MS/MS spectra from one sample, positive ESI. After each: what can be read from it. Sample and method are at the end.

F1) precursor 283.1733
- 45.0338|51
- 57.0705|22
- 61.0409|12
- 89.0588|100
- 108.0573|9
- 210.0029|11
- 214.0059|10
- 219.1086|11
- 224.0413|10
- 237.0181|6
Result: Likely Hexaethylene glycol, OCCOCCOCCOCCOCCOCCO (C12H26O7, [M+H]+). (p = 0.89).
Annotated peaks: 45.0338 C2H5O+; 57.0705 C4H9+; 89.0588 C4H9O2+
Ranked candidates for C12H26O7 [M+H]+: 0.89 Hexaethylene glycol, OCCOCCOCCOCCOCCOCCO; 0.11 none of these

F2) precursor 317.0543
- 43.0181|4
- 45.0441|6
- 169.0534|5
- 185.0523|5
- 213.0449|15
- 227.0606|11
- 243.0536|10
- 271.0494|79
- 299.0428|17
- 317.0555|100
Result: Neutral losses: H2O to 299.0428, CH2O2 to 271.0494, C2H2O3 to 243.0536. Candidate ion formulas, none certain: C10H13N4O6S+, score 0.58. If right, neutral C10H12N4O6S, [M+H]+. Under C10H13N4O6S+: fragment formulas: 299.0428 C10H11N4O5S+, 271.0494 C9H11N4O4S+, 243.0536 C8H11N4O3S+, 227.0606 C8H11N4O2S+, 213.0449 C7H9N4O2S+, 43.0181 C2H3O+.

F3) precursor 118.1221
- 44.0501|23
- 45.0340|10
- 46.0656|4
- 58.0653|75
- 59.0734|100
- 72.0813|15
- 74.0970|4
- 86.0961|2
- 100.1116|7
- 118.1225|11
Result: Likely N,N-Diethylethanolamine, CCN(CC)CCO (C6H15NO, [M+H]+). Likely class: Organonitrogen compounds. (p = 0.80).
Annotated peaks: 44.0501 C2H6N+ (loss of C4H10O); 45.0340 C2H5O+ (loss of C4H11N); 46.0656 C2H8N+ (loss of C4H8O); 58.0653 C3H8N+ (loss of C3H8O); 72.0813 C4H10N+ (loss of C2H6O); 100.1116 C6H14N+ (loss of H2O); 118.1225 C6H16NO+ precursor
Ranked candidates for C6H15NO [M+H]+: 0.80 N,N-Diethylethanolamine, CCN(CC)CCO; 0.20 none of these

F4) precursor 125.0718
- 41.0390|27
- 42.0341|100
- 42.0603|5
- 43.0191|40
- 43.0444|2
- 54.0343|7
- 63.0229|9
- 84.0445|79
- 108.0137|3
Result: Best ion formula, uncertain: C6H9N2O+. This spectrum alone may not be enough to confirm it. (p = 0.51).
Annotated peaks: 41.0390 C3H5+ (loss of C3H4N2O); 42.0341 C2H4N+ (loss of C4H5NO); 43.0191 C2H3O+ (loss of C4H6N2); 54.0343 C3H4N+ (loss of C3H5NO); 63.0229 C5H3+ (loss of CH6N2O); 84.0445 C4H6NO+ (loss of C2H3N)

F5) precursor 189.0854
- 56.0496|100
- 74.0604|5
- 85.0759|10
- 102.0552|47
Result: Likely formula C7H12N2O4 ([M+H]+, ion C7H13N2O4+). (p = 0.83).
Annotated peaks: 56.0496 C3H6N+; 74.0604 C3H8NO+; 85.0759 C4H9N2+; 102.0552 C4H8NO2+ (loss of C3H5NO2)

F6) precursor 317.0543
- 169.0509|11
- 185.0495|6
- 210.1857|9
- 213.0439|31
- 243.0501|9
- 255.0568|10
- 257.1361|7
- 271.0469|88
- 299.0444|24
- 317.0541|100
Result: Neutral losses: H2O to 299.0444. Candidate ion formulas, none certain: C15H10FN2O5+, score 0.58; C10H13N4O6S+, score 0.42. If right, neutral C15H9FN2O5, [M+H]+. Under C15H10FN2O5+: fragments: 299.0444 C15H8FN2O4+, 255.0568 C14H8FN2O2+, 213.0439 C12H6FN2O+, 185.0495 C11H6FN2+.

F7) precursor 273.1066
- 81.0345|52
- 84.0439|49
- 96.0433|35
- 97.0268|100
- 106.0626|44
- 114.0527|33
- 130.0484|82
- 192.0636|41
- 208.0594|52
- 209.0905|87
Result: Best ion formula, uncertain: C11H17N2O6+. (p = 0.69).
Annotated peaks: 81.0345 C5H5O+; 84.0439 C4H6NO+; 96.0433 C5H6NO+; 97.0268 C5H5O2+; 130.0484 C5H8NO3+; 192.0636 C10H10NO3+ (loss of CH7NO3); 208.0594 C10H10NO4+ (loss of CH7NO2); 209.0905 C10H13N2O3+ (loss of CH2O2 + H2O)

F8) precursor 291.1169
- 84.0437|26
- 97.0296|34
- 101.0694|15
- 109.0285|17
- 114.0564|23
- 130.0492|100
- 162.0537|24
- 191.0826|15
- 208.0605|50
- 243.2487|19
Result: Low-mass fragments fit 114.0564 C5H8NO2+, 101.0694 C4H9N2O+, 97.0296 C5H5O2+.

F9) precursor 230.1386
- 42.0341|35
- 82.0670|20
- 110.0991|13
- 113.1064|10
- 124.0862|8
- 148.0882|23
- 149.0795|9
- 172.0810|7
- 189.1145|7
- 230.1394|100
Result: Best ion formula, uncertain: C12H16N5+. This spectrum alone may not be enough to confirm it. (p = 0.65).
Annotated peaks: 42.0341 C2H4N+; 113.1064 C6H13N2+; 124.0862 C6H10N3+; 148.0882 C8H10N3+ (loss of C4H6N2); 189.1145 C10H13N4+ (loss of C2H3N); 230.1394 C12H16N5+ precursor
Ranked candidates for C12H15N5 [M+H]+: 0.13 Cc1cc(Nc2cc(C)nc(C)n2)nc(C)n1; 0.12 Cc1cc(C)nc(Nc2nc(C)cc(C)n2)n1; 0.75 none of these

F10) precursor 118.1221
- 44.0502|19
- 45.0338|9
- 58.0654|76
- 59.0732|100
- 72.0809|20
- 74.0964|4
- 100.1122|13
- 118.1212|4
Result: Likely N,N-Diethylethanolamine, CCN(CC)CCO (C6H15NO, [M+H]+). Likely class: Organonitrogen compounds. (p = 0.80).
Annotated peaks: 44.0502 C2H6N+ (loss of C4H10O); 45.0338 C2H5O+ (loss of C4H11N); 58.0654 C3H8N+ (loss of C3H8O); 72.0809 C4H10N+ (loss of C2H6O); 74.0964 C4H12N+ (loss of C2H4O); 100.1122 C6H14N+ (loss of H2O); 118.1212 C6H16NO+ precursor
Ranked candidates for C6H15NO [M+H]+: 0.80 N,N-Diethylethanolamine, CCN(CC)CCO; 0.20 none of these

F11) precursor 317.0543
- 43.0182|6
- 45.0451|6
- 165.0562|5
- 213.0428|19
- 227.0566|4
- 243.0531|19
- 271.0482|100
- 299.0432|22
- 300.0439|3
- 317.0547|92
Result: Neutral losses: H2O to 299.0432, CH2O2 to 271.0482, C2H2O3 to 243.0531. Candidate ion formulas, none certain: C10H13N4O6S+, score 0.53; C12H14ClN2O6+, score 0.09. If right, neutral C10H12N4O6S, [M+H]+. Under C10H13N4O6S+: assigned ions: 299.0432 C10H11N4O5S+, 271.0482 C9H11N4O4S+, 243.0531 C8H11N4O3S+, 43.0182 C2H3O+.

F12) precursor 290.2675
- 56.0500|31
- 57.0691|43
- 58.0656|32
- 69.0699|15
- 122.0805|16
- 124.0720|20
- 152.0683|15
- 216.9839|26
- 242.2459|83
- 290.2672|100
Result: Tentatively N,N-bis(2-hydroxyethyl)dodecan-1-amine oxide, CCCCCCCCCCCC[N+]([O-])(CCO)CCO or a related isomer (C16H35NO3, [M+H]+). (p = 0.62).
Annotated peaks: 56.0500 C3H6N+; 57.0691 C4H9+; 58.0656 C3H8N+; 69.0699 C5H9+; 122.0805 C4H12NO3+; 242.2459 C15H32NO+ (loss of CH4O2); 290.2672 C16H36NO3+ precursor
Ranked candidates for C16H35NO3 [M+H]+: 0.62 N,N-bis(2-hydroxyethyl)dodecan-1-amine oxide, CCCCCCCCCCCC[N+]([O-])(CCO)CCO; 0.38 none of these

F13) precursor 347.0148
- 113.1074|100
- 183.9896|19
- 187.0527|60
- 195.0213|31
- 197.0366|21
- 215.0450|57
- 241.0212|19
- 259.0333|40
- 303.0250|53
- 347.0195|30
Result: Neutral losses: CO2 to 303.0250. Low-mass fragments fit 113.1074 C6H13N2+.

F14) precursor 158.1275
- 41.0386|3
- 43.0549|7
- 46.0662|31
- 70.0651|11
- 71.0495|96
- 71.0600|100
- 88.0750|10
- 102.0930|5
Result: Likely formula C7H15N3O ([M+H]+, ion C7H16N3O+). (p = 0.86).
Annotated peaks: 43.0549 C3H7+; 46.0662 C2H8N+; 70.0651 C4H8N+ (loss of C3H8N2O); 71.0495 C4H7O+ (loss of C3H9N3); 71.0600 C3H7N2+ (loss of C4H9NO); 88.0750 C4H10NO+ (loss of C3H6N2)

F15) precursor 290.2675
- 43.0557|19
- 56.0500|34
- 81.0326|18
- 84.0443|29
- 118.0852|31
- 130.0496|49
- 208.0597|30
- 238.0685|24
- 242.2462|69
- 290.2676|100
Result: Best ion formula, uncertain: C16H36NO3+.

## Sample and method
Source: Homo sapiens
Instrument: 6545 Q-TOF LC/MS
Study: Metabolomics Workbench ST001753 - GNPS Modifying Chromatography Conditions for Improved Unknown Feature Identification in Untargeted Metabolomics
Keywords: GNPS
